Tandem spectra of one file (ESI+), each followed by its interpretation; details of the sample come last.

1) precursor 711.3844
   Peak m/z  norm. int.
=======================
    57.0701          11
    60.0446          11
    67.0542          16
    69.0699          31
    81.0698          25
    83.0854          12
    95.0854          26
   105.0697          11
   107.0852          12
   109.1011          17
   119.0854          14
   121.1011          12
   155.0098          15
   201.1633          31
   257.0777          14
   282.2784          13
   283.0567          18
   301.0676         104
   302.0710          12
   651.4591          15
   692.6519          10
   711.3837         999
Tentative composition C42H56NaO8+. Observed at 552 s.
Fragment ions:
  57.0701 C4H9+
  67.0542 C5H7+
  69.0699 C5H9+
  81.0698 C6H9+
  83.0854 C6H11+
  95.0854 C7H11+
  105.0697 C8H9+
  107.0852 C8H11+
  109.1011 C8H13+
  119.0854 C9H11+
  201.1633 C15H21+
  257.0777 C13H14NaO4+
  283.0567 C14H12NaO5+
  301.0676 C14H14NaO6+
  711.3837 C42H56NaO8+ (precursor)

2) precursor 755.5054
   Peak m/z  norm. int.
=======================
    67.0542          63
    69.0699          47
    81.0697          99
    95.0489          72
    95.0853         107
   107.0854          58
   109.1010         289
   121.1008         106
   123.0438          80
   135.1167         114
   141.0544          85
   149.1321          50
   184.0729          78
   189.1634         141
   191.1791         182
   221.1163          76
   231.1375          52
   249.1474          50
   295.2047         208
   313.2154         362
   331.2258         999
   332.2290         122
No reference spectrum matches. Tentative formulas, best first: C45H71O9+ (95% of fragment height). By mass alone: 149.1321 C11H17+, 141.0544 C7H9O3+, 135.1167 C10H15+, 123.0438 C7H7O2+, 109.1010 C8H13+, 107.0854 C8H11+, 95.0853 C7H11+, 95.0489 C6H7O+, 81.0697 C6H9+, 67.0542 C5H7+. Observed at 589 s.

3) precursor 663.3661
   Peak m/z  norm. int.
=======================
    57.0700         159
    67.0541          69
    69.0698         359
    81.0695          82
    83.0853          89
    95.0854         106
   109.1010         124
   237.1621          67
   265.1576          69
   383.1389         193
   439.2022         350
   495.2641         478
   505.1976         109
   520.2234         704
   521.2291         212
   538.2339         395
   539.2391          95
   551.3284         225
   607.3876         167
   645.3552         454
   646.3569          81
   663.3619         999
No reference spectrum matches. No confident formula. Precursor loses H2O to 645.3552. By mass alone: 109.1010 C8H13+, 95.0854 C7H11+, 83.0853 C6H11+, 81.0695 C6H9+, 69.0698 C5H9+, 67.0541 C5H7+, 57.0700 C4H9+. Observed at 636 s.

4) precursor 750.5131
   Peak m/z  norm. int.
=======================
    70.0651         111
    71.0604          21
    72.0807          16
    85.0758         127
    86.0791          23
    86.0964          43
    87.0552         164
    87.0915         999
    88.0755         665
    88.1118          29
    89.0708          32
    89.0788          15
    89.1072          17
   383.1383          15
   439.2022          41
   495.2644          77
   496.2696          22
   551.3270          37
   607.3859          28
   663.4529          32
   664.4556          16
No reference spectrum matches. No confident formula. By mass alone: 88.0755 C4H10NO+, 87.0915 C4H11N2+, 87.0552 C3H7N2O+, 85.0758 C4H9N2+, 70.0651 C4H8N+. Observed at 675 s.

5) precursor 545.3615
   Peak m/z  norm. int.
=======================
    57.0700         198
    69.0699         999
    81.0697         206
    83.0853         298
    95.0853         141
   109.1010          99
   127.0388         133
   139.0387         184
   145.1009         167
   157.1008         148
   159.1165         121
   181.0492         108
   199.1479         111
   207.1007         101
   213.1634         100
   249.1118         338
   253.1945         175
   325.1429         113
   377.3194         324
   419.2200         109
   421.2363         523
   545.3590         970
Tentative composition C36H49O4+. Observed at 577 s.
Fragment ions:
  57.0700 C4H9+
  69.0699 C5H9+
  81.0697 C6H9+
  83.0853 C6H11+
  95.0853 C7H11+
  109.1010 C8H13+
  127.0388 C6H7O3+
  139.0387 C7H7O3+
  145.1009 C11H13+
  157.1008 C12H13+
  159.1165 C12H15+
  181.0492 C9H9O4+
  199.1479 C15H19+
  207.1007 C12H15O3+
  213.1634 C16H21+
  249.1118 C14H17O4+
  253.1945 C19H25+
  325.1429 C20H21O4+
  377.3194 C28H41+
  419.2200 C27H31O4+
  421.2363 C27H33O4+
  545.3590 C36H49O4+ (precursor)

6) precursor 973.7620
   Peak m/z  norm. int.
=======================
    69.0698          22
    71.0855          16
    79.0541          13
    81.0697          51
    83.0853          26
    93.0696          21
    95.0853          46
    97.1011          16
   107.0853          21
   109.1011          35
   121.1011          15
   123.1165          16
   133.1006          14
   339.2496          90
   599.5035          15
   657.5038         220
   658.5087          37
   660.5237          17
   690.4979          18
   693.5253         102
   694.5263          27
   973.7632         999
Tentative composition C57H106NaO10+. Observed at 712 s.
Fragment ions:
  69.0698 C5H9+
  71.0855 C5H11+
  79.0541 C6H7+
  81.0697 C6H9+
  83.0853 C6H11+
  93.0696 C7H9+
  95.0853 C7H11+
  97.1011 C7H13+
  107.0853 C8H11+
  109.1011 C8H13+
  123.1165 C9H15+
  133.1006 C10H13+
  339.2496 C18H36NaO4+
  599.5035 C39H67O4+
  657.5038 C39H70NaO6+
  693.5253 C39H74NaO8+
  973.7632 C57H106NaO10+ (precursor)

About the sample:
Organism: Alternaria
Mass spectrometer: Q Exactive
Extract: ethyl acetate
Material: fungal culture extract
Method: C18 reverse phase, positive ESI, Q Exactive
Time: 3 weeks
Study: Chemical and Genetic Fungal Diversity
Keywords: LCMS, ALTERNARIA
